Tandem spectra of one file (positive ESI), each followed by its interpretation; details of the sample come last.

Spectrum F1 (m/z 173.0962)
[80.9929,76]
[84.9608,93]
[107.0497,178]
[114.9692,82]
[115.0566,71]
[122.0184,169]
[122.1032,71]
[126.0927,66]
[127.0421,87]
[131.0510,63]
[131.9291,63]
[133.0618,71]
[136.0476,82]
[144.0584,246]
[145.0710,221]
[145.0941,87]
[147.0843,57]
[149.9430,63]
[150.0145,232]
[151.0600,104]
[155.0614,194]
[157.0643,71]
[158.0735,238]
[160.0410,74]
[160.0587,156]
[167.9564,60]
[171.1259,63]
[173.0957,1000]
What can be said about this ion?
Ion C12H13O+, likely [M+H]+ of C12H12O; structure open. Elutes at 2.2 min.

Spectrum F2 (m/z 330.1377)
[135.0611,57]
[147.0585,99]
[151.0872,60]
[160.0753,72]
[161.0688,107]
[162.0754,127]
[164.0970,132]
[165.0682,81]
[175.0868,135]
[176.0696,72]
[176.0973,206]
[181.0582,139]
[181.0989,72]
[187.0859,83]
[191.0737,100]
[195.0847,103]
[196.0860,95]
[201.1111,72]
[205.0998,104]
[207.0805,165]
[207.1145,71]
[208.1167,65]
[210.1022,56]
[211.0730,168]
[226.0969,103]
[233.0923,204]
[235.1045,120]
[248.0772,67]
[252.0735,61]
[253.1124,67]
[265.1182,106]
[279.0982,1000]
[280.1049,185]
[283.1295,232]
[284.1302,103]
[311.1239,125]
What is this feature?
Likely calcium adduct ion: CaC9H28N3O5S+. Elutes at 2.3 min.

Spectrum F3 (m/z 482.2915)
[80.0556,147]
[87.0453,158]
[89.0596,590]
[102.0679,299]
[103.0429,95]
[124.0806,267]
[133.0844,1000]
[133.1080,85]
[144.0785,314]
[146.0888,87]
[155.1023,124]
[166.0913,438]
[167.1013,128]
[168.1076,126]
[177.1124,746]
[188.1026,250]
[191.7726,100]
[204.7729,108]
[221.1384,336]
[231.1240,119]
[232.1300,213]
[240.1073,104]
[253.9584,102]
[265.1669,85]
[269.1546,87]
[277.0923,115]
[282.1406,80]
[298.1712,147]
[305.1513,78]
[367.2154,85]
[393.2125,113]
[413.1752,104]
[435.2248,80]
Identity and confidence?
Best ion formula, uncertain: C29H40NO5+. Elutes at 3.7 min.

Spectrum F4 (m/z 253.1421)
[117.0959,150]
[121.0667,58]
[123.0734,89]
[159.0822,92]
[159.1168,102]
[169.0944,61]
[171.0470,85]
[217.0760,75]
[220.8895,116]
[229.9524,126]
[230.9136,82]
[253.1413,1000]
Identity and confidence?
Best ion formula, uncertain: C12H22NaO4+. This scan alone may not settle the call. Elutes at 4.1 min.

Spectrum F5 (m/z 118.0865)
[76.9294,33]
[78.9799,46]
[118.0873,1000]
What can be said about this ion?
Best ion formula, uncertain: C5H12NO2+. Elutes at 4.5 min.

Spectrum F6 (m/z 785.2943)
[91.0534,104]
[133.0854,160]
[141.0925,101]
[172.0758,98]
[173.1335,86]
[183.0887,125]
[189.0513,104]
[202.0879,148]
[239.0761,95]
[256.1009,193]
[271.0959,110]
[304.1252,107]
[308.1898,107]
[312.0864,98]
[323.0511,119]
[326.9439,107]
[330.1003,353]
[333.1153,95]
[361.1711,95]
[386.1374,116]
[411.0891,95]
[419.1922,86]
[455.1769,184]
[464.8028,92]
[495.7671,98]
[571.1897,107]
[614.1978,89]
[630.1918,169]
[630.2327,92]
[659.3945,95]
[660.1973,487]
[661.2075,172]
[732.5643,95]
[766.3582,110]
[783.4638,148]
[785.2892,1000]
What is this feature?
Small ions: 91.0534 C7H7+. Often a marker: 91.0534 (benzyl or tropylium); isomers are possible. No confident formula. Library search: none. Elutes at 4.5 min.

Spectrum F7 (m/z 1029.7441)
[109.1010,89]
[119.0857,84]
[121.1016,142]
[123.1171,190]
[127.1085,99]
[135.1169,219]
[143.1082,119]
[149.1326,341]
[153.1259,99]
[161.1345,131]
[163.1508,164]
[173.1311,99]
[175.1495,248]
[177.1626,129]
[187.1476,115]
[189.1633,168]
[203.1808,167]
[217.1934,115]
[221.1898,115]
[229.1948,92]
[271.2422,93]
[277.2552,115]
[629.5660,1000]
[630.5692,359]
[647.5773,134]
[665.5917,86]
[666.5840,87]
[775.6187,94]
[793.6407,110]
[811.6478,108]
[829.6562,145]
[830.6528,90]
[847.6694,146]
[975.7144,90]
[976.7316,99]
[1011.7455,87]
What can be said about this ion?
Best ion formula, uncertain: C57H105O15+. Elutes at 5.8 min.

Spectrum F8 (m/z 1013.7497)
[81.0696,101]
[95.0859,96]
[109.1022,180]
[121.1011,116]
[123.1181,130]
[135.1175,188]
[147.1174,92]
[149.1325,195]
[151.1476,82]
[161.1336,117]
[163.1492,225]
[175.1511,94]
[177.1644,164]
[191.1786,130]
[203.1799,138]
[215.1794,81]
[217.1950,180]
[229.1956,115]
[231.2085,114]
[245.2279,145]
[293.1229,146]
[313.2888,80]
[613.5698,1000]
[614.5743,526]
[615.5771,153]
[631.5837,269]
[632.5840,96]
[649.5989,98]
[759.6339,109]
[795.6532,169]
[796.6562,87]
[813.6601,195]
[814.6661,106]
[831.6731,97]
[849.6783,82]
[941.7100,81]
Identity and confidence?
Small ions: 151.1476 C11H19+, 149.1325 C11H17+, 147.1174 C11H15+, 135.1175 C10H15+, 121.1011 C9H13+, 95.0859 C7H11+, 81.0696 C6H9+. No confident formula. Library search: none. Elutes at 6.1 min.

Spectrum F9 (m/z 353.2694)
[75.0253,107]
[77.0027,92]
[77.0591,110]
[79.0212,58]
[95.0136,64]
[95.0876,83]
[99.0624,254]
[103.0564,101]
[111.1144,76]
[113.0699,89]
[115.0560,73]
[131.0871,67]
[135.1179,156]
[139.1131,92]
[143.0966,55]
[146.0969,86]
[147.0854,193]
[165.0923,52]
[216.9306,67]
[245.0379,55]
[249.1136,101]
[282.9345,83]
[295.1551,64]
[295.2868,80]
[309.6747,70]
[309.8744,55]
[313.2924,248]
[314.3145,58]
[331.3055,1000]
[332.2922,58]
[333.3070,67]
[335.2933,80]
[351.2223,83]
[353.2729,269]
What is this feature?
Small ions: 146.0969 C10H12N+, 77.0591 C3H9O2+. No confident formula. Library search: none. Elutes at 7.2 min.

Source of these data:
Organism: Homo sapiens
Mass spectrometer: maXis
Study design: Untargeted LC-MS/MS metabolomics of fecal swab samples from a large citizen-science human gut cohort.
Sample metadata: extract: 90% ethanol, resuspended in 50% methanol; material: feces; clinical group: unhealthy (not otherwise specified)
Data set: AmericanGut3K dataset
